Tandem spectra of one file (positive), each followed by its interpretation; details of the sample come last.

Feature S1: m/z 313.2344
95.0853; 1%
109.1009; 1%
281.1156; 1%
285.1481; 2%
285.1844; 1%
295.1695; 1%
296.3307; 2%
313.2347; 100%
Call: Best ion formula, uncertain: C16H34NaO4+. Another ion of the same compound would help confirm this. RT = 568 s

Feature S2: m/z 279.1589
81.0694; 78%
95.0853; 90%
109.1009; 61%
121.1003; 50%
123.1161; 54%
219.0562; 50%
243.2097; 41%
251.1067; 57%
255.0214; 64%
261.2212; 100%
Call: Fragment formulas: 123.1161 C9H15+, 109.1009 C8H13+, 95.0853 C7H11+, 81.0694 C6H9+. Ion formula C16H23O4+; adduct and structure open. Estimated probability 0.92. RT = 548 s.
Structure candidates for C16H22O4 [M+H]+, most likely first: 0.11 C=C(C=CC(=O)O)C(=O)OC1CC2CCC1(C)C2(C)C; 0.05 C=CC(=O)OC(=C)C(=O)OC1CC2CCC1(C)C2(C)C; 0.84 none of these

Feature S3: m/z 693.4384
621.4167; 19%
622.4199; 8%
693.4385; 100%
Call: C33H66NaO13+; most likely C33H66O13 as [M+Na]+. No structure assigned. Another ion of the same compound would help confirm this. Estimated probability 0.87. RT = 522 s

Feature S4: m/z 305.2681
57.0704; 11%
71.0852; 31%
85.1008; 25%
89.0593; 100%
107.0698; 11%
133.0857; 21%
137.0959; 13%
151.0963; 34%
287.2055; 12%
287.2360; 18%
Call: Tentatively 2-[2-(2-undecoxyethoxy)ethoxy]ethanol, CCCCCCCCCCCOCCOCCOCCO or a related isomer (C17H36O4, [M+H]+). Estimated probability 0.65. RT = 590 s.
Structure candidates for C17H36O4 [M+H]+, most likely first: 0.65 2-[2-(2-undecoxyethoxy)ethoxy]ethanol, CCCCCCCCCCCOCCOCCOCCO; 0.03 2-[2-[2-(8-methyldecoxy)ethoxy]ethoxy]ethanol, CCC(C)CCCCCCCOCCOCCOCCO; 0.32 none of these

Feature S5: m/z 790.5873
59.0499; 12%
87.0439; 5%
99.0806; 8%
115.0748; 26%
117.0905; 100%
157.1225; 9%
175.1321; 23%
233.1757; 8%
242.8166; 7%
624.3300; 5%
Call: Tentatively CC(O)COC(C)COC(C)COC(C)COC(C)COC(C)COC(C)COC(C)COC(C)COC(C)COC(C)COC(C)COC(C)CO (C39H80O14, [M+NH4]+). This scan alone may not settle the call. Estimated probability 0.69. RT = 563 s.
Structure candidates for C39H80O14 [M+NH4]+, most likely first: 0.69 CC(O)COC(C)COC(C)COC(C)COC(C)COC(C)COC(C)COC(C)COC(C)COC(C)COC(C)COC(C)COC(C)CO; 0.31 none of these

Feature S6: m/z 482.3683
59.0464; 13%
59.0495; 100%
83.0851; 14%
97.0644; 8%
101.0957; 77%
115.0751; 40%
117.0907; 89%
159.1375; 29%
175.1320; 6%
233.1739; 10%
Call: C24H52NO8+; most likely C24H48O8 as [M+NH4]+. No structure assigned. Estimated probability 0.72. RT = 549 s

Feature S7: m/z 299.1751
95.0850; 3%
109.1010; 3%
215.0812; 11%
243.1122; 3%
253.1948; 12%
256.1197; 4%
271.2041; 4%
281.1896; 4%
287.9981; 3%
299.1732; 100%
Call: Precursor loses C4H8 to 243.1122. Main product ions: 243.1122 C14H15N2O2+, 215.0812 C12H11N2O2+, 109.1010 C8H13+, 95.0850 C7H11+. Ion formula C18H23N2O2+; adduct and structure open. Estimated probability 0.93. RT = 554 s

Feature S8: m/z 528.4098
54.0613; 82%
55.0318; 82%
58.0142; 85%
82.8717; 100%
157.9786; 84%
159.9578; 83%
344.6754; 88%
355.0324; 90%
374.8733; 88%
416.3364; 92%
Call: Ion formula C26H58NO9+; adduct and structure open. This scan alone may not settle the call. RT = 536 s

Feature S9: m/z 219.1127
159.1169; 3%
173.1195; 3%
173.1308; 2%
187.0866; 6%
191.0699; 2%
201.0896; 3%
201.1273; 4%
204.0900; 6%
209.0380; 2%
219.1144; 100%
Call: Precursor loses CH4O to 187.0866. No confident formula. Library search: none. RT = 519 s

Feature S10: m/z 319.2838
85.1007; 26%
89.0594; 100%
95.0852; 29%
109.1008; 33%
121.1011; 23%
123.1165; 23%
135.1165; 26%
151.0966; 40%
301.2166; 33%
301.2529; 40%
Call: Main product ions: 151.0966 C6H15O4+, 109.1008 C8H13+. Best ion formula, uncertain: C18H39O4+. Estimated probability 0.58. RT = 611 s.
Structure candidates for C18H38O4 [M+H]+, most likely first: 0.07 Triethylene Glycol Monododecyl Ether, CCCCCCCCCCCCOCCOCCOCCO; 0.05 2-[2-[2-(9-methylundecoxy)ethoxy]ethoxy]ethanol, CCC(C)CCCCCCCCOCCOCCOCCO; 0.04 2-[2-[2-(10-methylundecoxy)ethoxy]ethoxy]ethanol, CC(C)CCCCCCCCCOCCOCCOCCO; 0.84 none of these

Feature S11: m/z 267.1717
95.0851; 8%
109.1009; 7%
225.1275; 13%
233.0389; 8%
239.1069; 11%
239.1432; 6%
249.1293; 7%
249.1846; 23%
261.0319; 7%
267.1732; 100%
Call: Low-mass fragments fit 109.1009 C8H13+, 95.0851 C7H11+. No confident formula. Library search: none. RT = 554 s

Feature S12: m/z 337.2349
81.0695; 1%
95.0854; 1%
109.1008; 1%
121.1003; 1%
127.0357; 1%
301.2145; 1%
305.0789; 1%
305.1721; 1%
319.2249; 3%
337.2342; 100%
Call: Precursor loses H2O to 319.2249, 2 H2O to 301.2145. Best ion formula, uncertain: C18H34NaO4+. RT = 518 s

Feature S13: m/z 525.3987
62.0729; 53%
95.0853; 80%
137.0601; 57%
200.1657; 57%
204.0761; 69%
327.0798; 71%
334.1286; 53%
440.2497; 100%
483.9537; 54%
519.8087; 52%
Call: Best ion formula, uncertain: C27H57O9+. This scan alone may not settle the call. RT = 561 s

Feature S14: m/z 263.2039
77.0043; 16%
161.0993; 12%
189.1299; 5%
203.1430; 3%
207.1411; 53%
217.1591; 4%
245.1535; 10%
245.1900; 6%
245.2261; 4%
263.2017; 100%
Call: Precursor loses C4H8 to 207.1411. No confident formula. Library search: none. RT = 556 s

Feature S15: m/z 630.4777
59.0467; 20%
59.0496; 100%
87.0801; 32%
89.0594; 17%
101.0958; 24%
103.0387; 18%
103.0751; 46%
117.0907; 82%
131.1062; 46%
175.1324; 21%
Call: Best ion formula, uncertain: C31H68NO11+. This spectrum alone may not be enough to confirm it. Estimated probability 0.74. RT = 549 s

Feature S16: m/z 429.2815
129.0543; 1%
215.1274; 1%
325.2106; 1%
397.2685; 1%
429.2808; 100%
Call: Best ion formula, uncertain: C21H42NaO7+. Another ion of the same compound would help confirm this. RT = 525 s

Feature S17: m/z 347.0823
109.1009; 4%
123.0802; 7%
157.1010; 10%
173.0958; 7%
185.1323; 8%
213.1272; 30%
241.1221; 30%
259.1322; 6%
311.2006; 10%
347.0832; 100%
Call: Low-mass fragments fit 123.0802 C8H11O+, 109.1009 C8H13+. No confident formula. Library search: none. RT = 607 s

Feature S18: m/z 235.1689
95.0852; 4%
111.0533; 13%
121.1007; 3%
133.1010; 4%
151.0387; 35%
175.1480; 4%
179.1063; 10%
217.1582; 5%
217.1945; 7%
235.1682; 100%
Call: Precursor loses H2O to 217.1582, C4H8 to 179.1063, C2H4O2 to 175.1480. Main product ions: 217.1582 C15H21O+, 179.1063 C11H15O2+, 175.1480 C13H19+, 95.0852 C7H11+. C15H23O2+; most likely C15H22O2 as [M+H]+. No structure assigned. RT = 563 s

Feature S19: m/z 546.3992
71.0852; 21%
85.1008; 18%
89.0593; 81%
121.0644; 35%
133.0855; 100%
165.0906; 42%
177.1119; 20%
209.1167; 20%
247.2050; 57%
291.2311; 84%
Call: Assigned ions: 291.2311 C19H31O2+, 247.2050 C17H27O+. Tentatively CCCCCCCCCc1ccc(OCCOCCOCCOCCOCCOCCOCCO)cc1 or a related isomer (C29H52O8, [M+NH4]+). Estimated probability 0.52. RT = 595 s.
Structure candidates for C29H52O8 [M+NH4]+, most likely first: 0.22 CCCCCCCCCc1ccc(OCCOCCOCCOCCOCCOCCOCCO)cc1; 0.18 CCCCCCC(C)(C)c1ccc(OCCOCCOCCOCCOCCOCCOCCO)cc1; 0.60 none of these

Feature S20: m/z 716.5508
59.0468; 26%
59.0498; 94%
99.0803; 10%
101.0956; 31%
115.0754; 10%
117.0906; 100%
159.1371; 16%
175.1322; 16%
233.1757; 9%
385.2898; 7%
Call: Low-mass fragments fit 117.0906 C6H13O2+, 115.0754 C6H11O2+, 101.0956 C6H13O+. No confident formula. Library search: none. RT = 609 s

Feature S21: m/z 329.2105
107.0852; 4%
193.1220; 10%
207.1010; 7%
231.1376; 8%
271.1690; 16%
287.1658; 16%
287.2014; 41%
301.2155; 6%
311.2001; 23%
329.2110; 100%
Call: Precursor loses H2O to 311.2001, CO to 301.2155. Main product ions: 311.2001 C21H27O2+, 301.2155 C20H29O2+, 271.1690 C18H23O2+, 231.1376 C15H19O2+, 207.1010 C12H15O3+, 193.1220 C12H17O2+. C21H29O3+; most likely C21H28O3 as [M+H]+. No structure assigned. Estimated probability 0.73. RT = 559 s.
Structure candidates for C21H28O3 [M+H]+, most likely first: 0.29 CCCCCc1cc(O)c2c(c1)OC(C)(C)C1=C2CC(C)CC1=O; 0.05 CCCCCc1cc(O)c2c(c1)OC(C)(C)C1=C2C(=O)C(C)CC1; 0.03 CCCCCc1cc(O)c2c(c1)OC(C)(C)C1=C2CC(C)(C)C1=O; 0.63 none of these

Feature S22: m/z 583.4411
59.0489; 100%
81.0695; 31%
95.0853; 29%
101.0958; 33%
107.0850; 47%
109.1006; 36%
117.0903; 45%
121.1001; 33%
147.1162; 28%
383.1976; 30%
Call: Main product ions: 121.1001 C9H13+, 117.0903 C6H13O2+, 109.1006 C8H13+, 107.0850 C8H11+, 101.0958 C6H13O+, 59.0489 C3H7O+. Best ion formula, uncertain: C30H63O10+. Estimated probability 0.68. RT = 581 s

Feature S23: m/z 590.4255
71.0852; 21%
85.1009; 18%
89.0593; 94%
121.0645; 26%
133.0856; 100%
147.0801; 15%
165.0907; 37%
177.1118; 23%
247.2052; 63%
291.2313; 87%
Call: Tentatively CCCCCCCCCc1ccc(OCCOCCOCCOCCOCCOCCOCCOCCO)cc1 or a related isomer (C31H56O9, [M+NH4]+). Estimated probability 0.52. RT = 593 s.
Structure candidates for C31H56O9 [M+NH4]+, most likely first: 0.30 CCCCCCCCCc1ccc(OCCOCCOCCOCCOCCOCCOCCOCCO)cc1; 0.20 CCCCCCC(C)(C)c1ccc(OCCOCCOCCOCCOCCOCCOCCOCCO)cc1; 0.50 none of these

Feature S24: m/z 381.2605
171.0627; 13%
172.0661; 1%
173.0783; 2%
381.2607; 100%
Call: Best ion formula, uncertain: C20H38NaO5+. Estimated probability 0.67. RT = 521 s

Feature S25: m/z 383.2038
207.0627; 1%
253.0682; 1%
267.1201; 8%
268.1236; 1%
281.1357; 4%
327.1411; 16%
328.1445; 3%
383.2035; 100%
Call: Precursor loses C4H8 to 327.1411. Likely Tributyl citrate, CCCCOC(=O)CC(O)(CC(=O)OCCCC)C(=O)OCCCC (C18H32O7, [M+Na]+). Estimated probability 0.86. RT = 581 s.
Structure candidates for C18H32O7 [M+Na]+, most likely first: 0.86 Tributyl citrate, CCCCOC(=O)CC(O)(CC(=O)OCCCC)C(=O)OCCCC; 0.06 tris(2-methylpropyl) 2-hydroxypropane-1,2,3-tricarboxylate, CC(C)COC(=O)CC(O)(CC(=O)OCC(C)C)C(=O)OCC(C)C; 0.08 none of these

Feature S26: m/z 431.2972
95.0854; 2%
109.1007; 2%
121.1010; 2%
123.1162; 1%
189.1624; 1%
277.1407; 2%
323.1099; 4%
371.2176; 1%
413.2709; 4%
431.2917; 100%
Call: Low-mass fragments fit 121.1010 C9H13+, 109.1007 C8H13+, 95.0854 C7H11+. No confident formula. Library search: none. RT = 546 s

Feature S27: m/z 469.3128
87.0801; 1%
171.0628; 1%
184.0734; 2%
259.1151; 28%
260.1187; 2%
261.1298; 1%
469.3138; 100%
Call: Best ion formula, uncertain: C22H47NO7P+. The selected precursor is its M+1 isotope peak. RT = 522 s

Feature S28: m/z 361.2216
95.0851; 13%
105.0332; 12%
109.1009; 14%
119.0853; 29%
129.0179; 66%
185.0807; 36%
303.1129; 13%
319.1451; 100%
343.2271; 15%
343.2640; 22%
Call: Best ion formula, uncertain: C18H33O7+. Estimated probability 0.68. RT = 583 s

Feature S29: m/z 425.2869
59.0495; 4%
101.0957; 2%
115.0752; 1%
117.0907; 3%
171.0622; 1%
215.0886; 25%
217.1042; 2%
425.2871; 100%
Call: C22H42NaO6+; most likely C22H42O6 as [M+Na]+. No structure assigned. Estimated probability 0.72. RT = 524 s

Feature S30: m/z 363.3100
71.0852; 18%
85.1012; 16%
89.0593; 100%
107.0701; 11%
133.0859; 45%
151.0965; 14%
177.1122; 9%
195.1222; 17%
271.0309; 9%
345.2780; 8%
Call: Peaks explained: 195.1222 C8H19O5+, 85.1012 C6H13+, 71.0852 C5H11+. Tentatively 3,6,9,12-Tetraoxatetracosan-1-ol, CCCCCCCCCCCCOCCOCCOCCOCCO or a related isomer (C20H42O5, [M+H]+). Estimated probability 0.64. RT = 608 s.
Structure candidates for C20H42O5 [M+H]+, most likely first: 0.64 3,6,9,12-Tetraoxatetracosan-1-ol, CCCCCCCCCCCCOCCOCCOCCOCCO; 0.36 none of these

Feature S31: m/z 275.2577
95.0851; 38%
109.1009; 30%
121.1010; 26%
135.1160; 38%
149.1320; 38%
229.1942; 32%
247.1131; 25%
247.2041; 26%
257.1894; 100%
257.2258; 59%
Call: Ion formula C16H35O3+; adduct and structure open. This scan alone may not settle the call. RT = 611 s

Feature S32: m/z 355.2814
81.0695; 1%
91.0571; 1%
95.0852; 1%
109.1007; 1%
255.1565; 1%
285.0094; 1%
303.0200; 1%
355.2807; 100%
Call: Ion formula C19H40NaO4+; adduct and structure open. Another ion of the same compound would help confirm this. Estimated probability 0.98. RT = 613 s

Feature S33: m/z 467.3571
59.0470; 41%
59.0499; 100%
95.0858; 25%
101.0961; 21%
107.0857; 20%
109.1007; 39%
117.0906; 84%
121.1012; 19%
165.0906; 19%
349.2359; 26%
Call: Best ion formula, uncertain: C24H51O8+. Another ion of the same compound would help confirm this. Estimated probability 0.84. RT = 541 s

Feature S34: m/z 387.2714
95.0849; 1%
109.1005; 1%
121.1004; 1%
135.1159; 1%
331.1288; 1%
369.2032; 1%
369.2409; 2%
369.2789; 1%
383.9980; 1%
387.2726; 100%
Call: Best ion formula, uncertain: C19H40NaO6+. Another ion of the same compound would help confirm this. Estimated probability 0.68. RT = 529 s

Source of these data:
Source given for the study: environmental samples
Mass spectrometer: LTQ Orbitrap Elite
Material: sea spray aerosol on filter
Dataset: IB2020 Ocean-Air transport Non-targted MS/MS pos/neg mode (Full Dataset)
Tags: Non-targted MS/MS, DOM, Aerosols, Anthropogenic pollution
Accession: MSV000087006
